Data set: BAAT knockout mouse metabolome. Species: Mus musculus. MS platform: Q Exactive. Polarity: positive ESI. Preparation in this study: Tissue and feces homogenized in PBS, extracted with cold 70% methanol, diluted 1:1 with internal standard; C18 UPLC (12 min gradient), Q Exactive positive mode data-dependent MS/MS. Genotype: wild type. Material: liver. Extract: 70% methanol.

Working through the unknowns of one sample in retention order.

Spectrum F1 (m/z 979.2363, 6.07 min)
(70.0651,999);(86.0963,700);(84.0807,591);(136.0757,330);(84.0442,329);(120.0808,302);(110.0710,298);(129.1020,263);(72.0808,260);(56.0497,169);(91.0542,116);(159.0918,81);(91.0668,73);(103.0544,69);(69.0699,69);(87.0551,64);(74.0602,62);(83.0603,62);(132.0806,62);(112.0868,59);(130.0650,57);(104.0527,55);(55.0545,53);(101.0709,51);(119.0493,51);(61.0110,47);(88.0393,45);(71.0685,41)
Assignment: Fragments with one fitting formula: 159.0918 C10H11N2+, 136.0757 C8H10NO+, 132.0806 C9H10N+, 130.0650 C9H8N+, 112.0868 C5H10N3+, 110.0710 C5H8N3+, 103.0544 C8H7+, 101.0709 C4H9N2O+, 91.0542 C7H7+, 87.0551 C3H7N2O+, 86.0963 C5H12N+, 84.0807 C5H10N+, 84.0442 C4H6NO+, 83.0603 C4H7N2+, 74.0602 C3H8NO+, 72.0808 C4H10N+, 70.0651 C4H8N+, 69.0699 C5H9+, 56.0497 C3H6N+, 55.0545 C4H7+. Often a marker: 136.0757 (tyrosine immonium), 110.0710 (histidine immonium), 86.0963 (leucine or isoleucine immonium); isomers are possible. Formula: undetermined. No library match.

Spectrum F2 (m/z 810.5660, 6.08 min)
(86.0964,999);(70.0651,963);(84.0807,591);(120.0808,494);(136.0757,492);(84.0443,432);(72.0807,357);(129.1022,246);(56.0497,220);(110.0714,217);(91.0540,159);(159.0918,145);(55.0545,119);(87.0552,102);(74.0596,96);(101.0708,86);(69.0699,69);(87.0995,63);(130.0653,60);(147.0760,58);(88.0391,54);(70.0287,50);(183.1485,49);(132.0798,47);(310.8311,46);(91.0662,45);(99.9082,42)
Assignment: Fragments with one fitting formula: 159.0918 C10H11N2+, 147.0760 C5H11N2O3+, 136.0757 C8H10NO+, 130.0653 C9H8N+, 110.0714 C5H8N3+, 101.0708 C4H9N2O+, 91.0540 C7H7+, 88.0391 C3H6NO2+, 87.0552 C3H7N2O+, 86.0964 C5H12N+, 84.0807 C5H10N+, 84.0443 C4H6NO+, 74.0596 C3H8NO+, 72.0807 C4H10N+, 70.0651 C4H8N+, 69.0699 C5H9+, 56.0497 C3H6N+, 55.0545 C4H7+. Often a marker: 136.0757 (tyrosine immonium), 110.0714 (histidine immonium), 91.0540 (benzyl or tropylium); isomers are possible. Formula: undetermined. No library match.

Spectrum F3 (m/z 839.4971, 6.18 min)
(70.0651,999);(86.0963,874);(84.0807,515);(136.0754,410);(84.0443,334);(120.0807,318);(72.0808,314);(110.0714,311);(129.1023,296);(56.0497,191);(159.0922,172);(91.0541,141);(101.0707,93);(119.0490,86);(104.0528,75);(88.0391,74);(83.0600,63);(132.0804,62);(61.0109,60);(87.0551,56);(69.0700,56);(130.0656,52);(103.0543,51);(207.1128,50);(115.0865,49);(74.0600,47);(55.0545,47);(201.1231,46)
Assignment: Fragments with one fitting formula: 159.0922 C10H11N2+, 136.0754 C8H10NO+, 132.0804 C9H10N+, 130.0656 C9H8N+, 110.0714 C5H8N3+, 103.0543 C8H7+, 101.0707 C4H9N2O+, 91.0541 C7H7+, 88.0391 C3H6NO2+, 87.0551 C3H7N2O+, 86.0963 C5H12N+, 84.0807 C5H10N+, 84.0443 C4H6NO+, 83.0600 C4H7N2+, 72.0808 C4H10N+, 70.0651 C4H8N+, 69.0700 C5H9+, 56.0497 C3H6N+. Often a marker: 159.0922 (tryptophan immonium), 136.0754 (tyrosine immonium), 110.0714 (histidine immonium); isomers are possible. Formula: undetermined. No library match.

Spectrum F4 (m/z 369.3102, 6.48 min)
(115.0865,999) C5H11N2O+;(70.0651,860) C4H8N+;(91.0655,318);(116.0704,220) C5H10NO2+;(369.3116,194) precursor;(351.3011,166) C21H39N2O2+ (loss of H2O);(149.9819,70);(217.2598,62);(91.0702,62);(67.0541,55) C5H7+;(89.9646,54)
Assignment: Likely formula C21H40N2O3 ([M+H]+, ion C21H41N2O3+). Likely class: Carboxylic acids and derivatives.

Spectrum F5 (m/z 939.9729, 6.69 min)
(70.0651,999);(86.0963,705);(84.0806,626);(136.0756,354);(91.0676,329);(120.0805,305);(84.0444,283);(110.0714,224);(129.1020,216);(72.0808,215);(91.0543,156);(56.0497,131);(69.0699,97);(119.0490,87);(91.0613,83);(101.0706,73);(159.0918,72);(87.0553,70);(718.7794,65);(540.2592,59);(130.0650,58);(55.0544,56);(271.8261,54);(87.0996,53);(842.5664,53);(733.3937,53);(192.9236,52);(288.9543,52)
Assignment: Fragments with one fitting formula: 159.0918 C10H11N2+, 136.0756 C8H10NO+, 130.0650 C9H8N+, 101.0706 C4H9N2O+, 91.0543 C7H7+, 87.0553 C3H7N2O+, 86.0963 C5H12N+, 84.0806 C5H10N+, 84.0444 C4H6NO+, 72.0808 C4H10N+, 70.0651 C4H8N+, 69.0699 C5H9+, 56.0497 C3H6N+, 55.0544 C4H7+. Often a marker: 136.0756 (tyrosine immonium), 91.0543 (benzyl or tropylium), 86.0963 (leucine or isoleucine immonium); isomers are possible. Formula: undetermined. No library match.

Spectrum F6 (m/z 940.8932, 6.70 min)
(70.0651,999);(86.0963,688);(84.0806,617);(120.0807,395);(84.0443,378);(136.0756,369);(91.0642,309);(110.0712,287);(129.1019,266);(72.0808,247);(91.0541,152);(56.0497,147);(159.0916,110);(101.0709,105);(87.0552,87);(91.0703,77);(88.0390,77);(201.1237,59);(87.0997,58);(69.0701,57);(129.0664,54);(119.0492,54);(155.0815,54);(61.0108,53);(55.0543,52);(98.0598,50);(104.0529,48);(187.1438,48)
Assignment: Fragments with one fitting formula: 159.0916 C10H11N2+, 155.0815 C7H11N2O2+, 136.0756 C8H10NO+, 110.0712 C5H8N3+, 101.0709 C4H9N2O+, 98.0598 C5H8NO+, 91.0541 C7H7+, 88.0390 C3H6NO2+, 87.0552 C3H7N2O+, 86.0963 C5H12N+, 84.0806 C5H10N+, 84.0443 C4H6NO+, 72.0808 C4H10N+, 70.0651 C4H8N+, 69.0701 C5H9+, 56.0497 C3H6N+, 55.0543 C4H7+. Often a marker: 136.0756 (tyrosine immonium), 110.0712 (histidine immonium), 91.0541 (benzyl or tropylium); isomers are possible. Formula: undetermined. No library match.

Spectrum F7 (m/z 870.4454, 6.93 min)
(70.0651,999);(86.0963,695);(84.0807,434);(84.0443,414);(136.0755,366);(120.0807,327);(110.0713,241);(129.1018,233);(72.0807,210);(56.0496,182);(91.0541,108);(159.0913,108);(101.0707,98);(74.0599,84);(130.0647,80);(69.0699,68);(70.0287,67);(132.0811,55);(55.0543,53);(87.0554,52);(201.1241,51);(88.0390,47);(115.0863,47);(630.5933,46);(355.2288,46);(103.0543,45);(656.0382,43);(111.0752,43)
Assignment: Fragments with one fitting formula: 159.0913 C10H11N2+, 136.0755 C8H10NO+, 132.0811 C9H10N+, 130.0647 C9H8N+, 110.0713 C5H8N3+, 101.0707 C4H9N2O+, 91.0541 C7H7+, 87.0554 C3H7N2O+, 86.0963 C5H12N+, 84.0807 C5H10N+, 84.0443 C4H6NO+, 74.0599 C3H8NO+, 72.0807 C4H10N+, 70.0651 C4H8N+, 70.0287 C3H4NO+, 69.0699 C5H9+, 56.0496 C3H6N+, 55.0543 C4H7+. Often a marker: 136.0755 (tyrosine immonium), 110.0713 (histidine immonium), 86.0963 (leucine or isoleucine immonium); isomers are possible. Formula: undetermined. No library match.

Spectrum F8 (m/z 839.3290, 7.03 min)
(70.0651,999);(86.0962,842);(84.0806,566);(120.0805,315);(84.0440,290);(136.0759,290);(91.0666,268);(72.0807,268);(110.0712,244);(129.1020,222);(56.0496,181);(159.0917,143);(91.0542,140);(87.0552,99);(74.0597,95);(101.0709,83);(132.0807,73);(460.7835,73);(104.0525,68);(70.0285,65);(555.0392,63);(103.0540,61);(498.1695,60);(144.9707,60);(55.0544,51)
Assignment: Fragments with one fitting formula: 159.0917 C10H11N2+, 136.0759 C8H10NO+, 132.0807 C9H10N+, 110.0712 C5H8N3+, 103.0540 C8H7+, 101.0709 C4H9N2O+, 91.0542 C7H7+, 87.0552 C3H7N2O+, 86.0962 C5H12N+, 84.0806 C5H10N+, 84.0440 C4H6NO+, 74.0597 C3H8NO+, 72.0807 C4H10N+, 70.0651 C4H8N+, 70.0285 C3H4NO+, 56.0496 C3H6N+, 55.0544 C4H7+. Often a marker: 136.0759 (tyrosine immonium), 110.0712 (histidine immonium), 86.0962 (leucine or isoleucine immonium); isomers are possible. Formula: undetermined. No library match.

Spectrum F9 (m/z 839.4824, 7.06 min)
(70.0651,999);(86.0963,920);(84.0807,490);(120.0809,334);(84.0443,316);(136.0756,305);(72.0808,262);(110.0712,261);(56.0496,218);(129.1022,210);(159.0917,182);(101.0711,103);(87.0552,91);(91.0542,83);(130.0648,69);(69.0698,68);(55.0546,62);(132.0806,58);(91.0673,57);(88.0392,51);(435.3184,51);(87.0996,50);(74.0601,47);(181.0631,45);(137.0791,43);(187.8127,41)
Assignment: Fragments with one fitting formula: 159.0917 C10H11N2+, 136.0756 C8H10NO+, 132.0806 C9H10N+, 130.0648 C9H8N+, 110.0712 C5H8N3+, 101.0711 C4H9N2O+, 91.0542 C7H7+, 88.0392 C3H6NO2+, 87.0552 C3H7N2O+, 86.0963 C5H12N+, 84.0807 C5H10N+, 84.0443 C4H6NO+, 72.0808 C4H10N+, 70.0651 C4H8N+, 69.0698 C5H9+, 56.0496 C3H6N+, 55.0546 C4H7+. Often a marker: 159.0917 (tryptophan immonium), 136.0756 (tyrosine immonium), 110.0712 (histidine immonium); isomers are possible. Formula: undetermined. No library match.

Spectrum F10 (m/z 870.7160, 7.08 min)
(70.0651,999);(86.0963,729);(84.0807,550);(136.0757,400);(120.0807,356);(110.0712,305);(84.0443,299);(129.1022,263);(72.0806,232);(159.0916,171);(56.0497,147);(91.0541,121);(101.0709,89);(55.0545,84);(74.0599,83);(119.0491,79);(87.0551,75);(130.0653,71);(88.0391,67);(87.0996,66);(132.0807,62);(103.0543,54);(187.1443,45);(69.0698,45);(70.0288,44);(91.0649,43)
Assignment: Fragments with one fitting formula: 159.0916 C10H11N2+, 136.0757 C8H10NO+, 132.0807 C9H10N+, 130.0653 C9H8N+, 110.0712 C5H8N3+, 103.0543 C8H7+, 101.0709 C4H9N2O+, 91.0541 C7H7+, 88.0391 C3H6NO2+, 87.0551 C3H7N2O+, 86.0963 C5H12N+, 84.0807 C5H10N+, 84.0443 C4H6NO+, 74.0599 C3H8NO+, 72.0806 C4H10N+, 70.0651 C4H8N+, 56.0497 C3H6N+, 55.0545 C4H7+. Often a marker: 159.0916 (tryptophan immonium), 136.0757 (tyrosine immonium), 110.0712 (histidine immonium); isomers are possible. Formula: undetermined. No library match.

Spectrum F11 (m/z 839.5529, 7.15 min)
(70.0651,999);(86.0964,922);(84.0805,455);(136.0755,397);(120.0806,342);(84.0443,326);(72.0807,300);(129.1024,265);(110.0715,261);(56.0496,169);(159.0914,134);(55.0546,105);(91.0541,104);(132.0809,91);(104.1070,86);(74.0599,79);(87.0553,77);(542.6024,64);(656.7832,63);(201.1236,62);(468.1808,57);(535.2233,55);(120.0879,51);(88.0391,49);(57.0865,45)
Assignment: Fragments with one fitting formula: 159.0914 C10H11N2+, 136.0755 C8H10NO+, 132.0809 C9H10N+, 104.1070 C5H14NO+, 91.0541 C7H7+, 87.0553 C3H7N2O+, 86.0964 C5H12N+, 84.0805 C5H10N+, 84.0443 C4H6NO+, 74.0599 C3H8NO+, 72.0807 C4H10N+, 70.0651 C4H8N+, 56.0496 C3H6N+, 55.0546 C4H7+. Often a marker: 136.0755 (tyrosine immonium), 86.0964 (leucine or isoleucine immonium), 84.0805 (lysine or pipecolate immonium); isomers are possible. Formula: undetermined. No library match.

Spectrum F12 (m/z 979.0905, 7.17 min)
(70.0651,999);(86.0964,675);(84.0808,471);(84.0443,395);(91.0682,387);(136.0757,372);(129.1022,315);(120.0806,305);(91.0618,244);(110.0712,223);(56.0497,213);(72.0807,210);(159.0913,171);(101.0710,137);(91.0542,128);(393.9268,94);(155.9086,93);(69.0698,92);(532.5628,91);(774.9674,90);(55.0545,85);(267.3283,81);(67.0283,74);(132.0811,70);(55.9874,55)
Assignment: Fragments with one fitting formula: 159.0913 C10H11N2+, 136.0757 C8H10NO+, 132.0811 C9H10N+, 110.0712 C5H8N3+, 101.0710 C4H9N2O+, 91.0542 C7H7+, 86.0964 C5H12N+, 84.0808 C5H10N+, 84.0443 C4H6NO+, 72.0807 C4H10N+, 70.0651 C4H8N+, 69.0698 C5H9+, 56.0497 C3H6N+, 55.0545 C4H7+. Often a marker: 159.0913 (tryptophan immonium), 136.0757 (tyrosine immonium), 110.0712 (histidine immonium); isomers are possible. Formula: undetermined. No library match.

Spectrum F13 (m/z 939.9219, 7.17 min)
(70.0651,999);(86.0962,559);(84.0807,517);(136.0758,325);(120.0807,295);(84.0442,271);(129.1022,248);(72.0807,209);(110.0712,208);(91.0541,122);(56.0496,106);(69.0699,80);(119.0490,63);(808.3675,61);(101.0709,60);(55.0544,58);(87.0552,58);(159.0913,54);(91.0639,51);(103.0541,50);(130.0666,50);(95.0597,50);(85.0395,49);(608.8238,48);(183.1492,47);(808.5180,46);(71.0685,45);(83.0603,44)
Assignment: Fragments with one fitting formula: 159.0913 C10H11N2+, 136.0758 C8H10NO+, 110.0712 C5H8N3+, 103.0541 C8H7+, 101.0709 C4H9N2O+, 95.0597 C5H7N2+, 91.0541 C7H7+, 87.0552 C3H7N2O+, 86.0962 C5H12N+, 84.0807 C5H10N+, 84.0442 C4H6NO+, 72.0807 C4H10N+, 70.0651 C4H8N+, 69.0699 C5H9+, 56.0496 C3H6N+, 55.0544 C4H7+. Often a marker: 136.0758 (tyrosine immonium), 110.0712 (histidine immonium), 86.0962 (leucine or isoleucine immonium); isomers are possible. Formula: undetermined. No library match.

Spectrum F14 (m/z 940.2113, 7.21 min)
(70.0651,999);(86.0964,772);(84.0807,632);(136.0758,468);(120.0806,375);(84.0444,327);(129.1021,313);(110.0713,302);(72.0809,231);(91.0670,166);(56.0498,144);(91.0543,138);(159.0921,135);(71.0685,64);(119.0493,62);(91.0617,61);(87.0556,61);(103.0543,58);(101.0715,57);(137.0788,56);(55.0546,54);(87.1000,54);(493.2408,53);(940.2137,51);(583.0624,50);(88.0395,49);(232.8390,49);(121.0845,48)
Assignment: Fragments with one fitting formula: 159.0921 C10H11N2+, 136.0758 C8H10NO+, 110.0713 C5H8N3+, 103.0543 C8H7+, 101.0715 C4H9N2O+, 91.0543 C7H7+, 87.0556 C3H7N2O+, 86.0964 C5H12N+, 84.0807 C5H10N+, 84.0444 C4H6NO+, 72.0809 C4H10N+, 70.0651 C4H8N+, 56.0498 C3H6N+, 55.0546 C4H7+. Often a marker: 136.0758 (tyrosine immonium), 110.0713 (histidine immonium), 86.0964 (leucine or isoleucine immonium); isomers are possible. Formula: undetermined. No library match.

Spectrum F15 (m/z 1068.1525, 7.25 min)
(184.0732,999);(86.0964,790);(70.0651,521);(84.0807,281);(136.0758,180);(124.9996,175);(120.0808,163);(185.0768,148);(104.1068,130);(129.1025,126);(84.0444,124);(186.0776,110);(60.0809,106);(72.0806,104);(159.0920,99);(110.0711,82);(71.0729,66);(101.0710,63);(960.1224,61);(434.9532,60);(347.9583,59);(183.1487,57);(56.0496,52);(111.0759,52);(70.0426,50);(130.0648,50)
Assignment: Fragments with one fitting formula: 159.0920 C10H11N2+, 136.0758 C8H10NO+, 110.0711 C5H8N3+, 104.1068 C5H14NO+, 101.0710 C4H9N2O+, 86.0964 C5H12N+, 84.0807 C5H10N+, 84.0444 C4H6NO+, 72.0806 C4H10N+, 70.0651 C4H8N+, 60.0809 C3H10N+, 56.0496 C3H6N+. Often a marker: 136.0758 (tyrosine immonium), 84.0807 (lysine or pipecolate immonium), 70.0651 (proline immonium); isomers are possible. Formula: undetermined. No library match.

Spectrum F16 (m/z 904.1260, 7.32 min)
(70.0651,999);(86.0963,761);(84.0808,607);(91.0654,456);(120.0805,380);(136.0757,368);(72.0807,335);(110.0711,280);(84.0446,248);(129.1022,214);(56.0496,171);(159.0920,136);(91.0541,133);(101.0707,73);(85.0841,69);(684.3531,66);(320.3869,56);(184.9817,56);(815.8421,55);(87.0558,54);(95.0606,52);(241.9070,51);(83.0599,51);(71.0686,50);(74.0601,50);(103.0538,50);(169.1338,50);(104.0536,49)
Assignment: Fragments with one fitting formula: 159.0920 C10H11N2+, 136.0757 C8H10NO+, 110.0711 C5H8N3+, 101.0707 C4H9N2O+, 95.0606 C5H7N2+, 91.0541 C7H7+, 87.0558 C3H7N2O+, 86.0963 C5H12N+, 84.0808 C5H10N+, 84.0446 C4H6NO+, 83.0599 C4H7N2+, 72.0807 C4H10N+, 70.0651 C4H8N+, 56.0496 C3H6N+. Often a marker: 136.0757 (tyrosine immonium), 110.0711 (histidine immonium), 86.0963 (leucine or isoleucine immonium); isomers are possible. Formula: undetermined. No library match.

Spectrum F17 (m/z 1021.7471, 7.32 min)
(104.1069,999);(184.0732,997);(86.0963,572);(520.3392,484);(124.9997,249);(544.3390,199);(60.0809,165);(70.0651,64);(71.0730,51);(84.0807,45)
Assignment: Fragments with one fitting formula: 104.1069 C5H14NO+, 86.0963 C5H12N+, 70.0651 C4H8N+, 60.0809 C3H10N+. Often a marker: 104.1069 (choline); isomers are possible. Formula: undetermined. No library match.

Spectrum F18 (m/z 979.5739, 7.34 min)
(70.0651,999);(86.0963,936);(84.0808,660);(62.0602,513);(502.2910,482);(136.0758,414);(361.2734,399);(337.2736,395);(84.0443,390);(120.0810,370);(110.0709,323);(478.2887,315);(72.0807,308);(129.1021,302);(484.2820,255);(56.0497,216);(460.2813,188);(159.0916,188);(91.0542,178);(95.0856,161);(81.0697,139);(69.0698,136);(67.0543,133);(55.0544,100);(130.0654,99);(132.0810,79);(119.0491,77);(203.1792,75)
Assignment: Fragments with one fitting formula: 159.0916 C10H11N2+, 136.0758 C8H10NO+, 132.0810 C9H10N+, 130.0654 C9H8N+, 110.0709 C5H8N3+, 95.0856 C7H11+, 91.0542 C7H7+, 86.0963 C5H12N+, 84.0808 C5H10N+, 84.0443 C4H6NO+, 81.0697 C6H9+, 72.0807 C4H10N+, 70.0651 C4H8N+, 69.0698 C5H9+, 67.0543 C5H7+, 62.0602 C2H8NO+, 56.0497 C3H6N+, 55.0544 C4H7+. Often a marker: 159.0916 (tryptophan immonium), 136.0758 (tyrosine immonium), 110.0709 (histidine immonium); isomers are possible. Formula: undetermined. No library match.

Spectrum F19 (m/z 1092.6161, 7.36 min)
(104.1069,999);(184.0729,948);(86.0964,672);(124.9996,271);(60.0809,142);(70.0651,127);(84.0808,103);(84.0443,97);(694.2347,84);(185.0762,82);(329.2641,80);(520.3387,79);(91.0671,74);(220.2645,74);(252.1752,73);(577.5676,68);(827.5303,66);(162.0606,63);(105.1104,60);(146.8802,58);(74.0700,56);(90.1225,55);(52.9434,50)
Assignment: Fragments with one fitting formula: 104.1069 C5H14NO+, 86.0964 C5H12N+, 84.0808 C5H10N+, 84.0443 C4H6NO+, 70.0651 C4H8N+, 60.0809 C3H10N+. Often a marker: 104.1069 (choline); isomers are possible. Formula: undetermined. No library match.
